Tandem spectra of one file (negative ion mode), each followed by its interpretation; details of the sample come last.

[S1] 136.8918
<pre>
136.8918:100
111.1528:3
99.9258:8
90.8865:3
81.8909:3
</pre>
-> Reads as inorganic or metal-containing ion. (p = 0.65) The spectrum may be mixed. RT 1.1 min. Energy setting: 77.

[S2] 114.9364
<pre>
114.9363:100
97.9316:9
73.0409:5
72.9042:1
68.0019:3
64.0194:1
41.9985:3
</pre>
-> Not annotated. The spectrum may be mixed. RT 1.4 min. Energy setting: 77.

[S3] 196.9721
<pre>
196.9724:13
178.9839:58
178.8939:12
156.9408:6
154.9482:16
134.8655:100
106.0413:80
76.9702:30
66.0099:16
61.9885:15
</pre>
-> Reads as inorganic or metal-containing ion. (p = 0.80) The spectrum may be mixed. RT 0.3 min. Energy setting: 77.

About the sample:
Acquired on: Thermo Orbitrap Exploris 240
Run type: pooled QC
Sample: material: Bacterial cells
Title: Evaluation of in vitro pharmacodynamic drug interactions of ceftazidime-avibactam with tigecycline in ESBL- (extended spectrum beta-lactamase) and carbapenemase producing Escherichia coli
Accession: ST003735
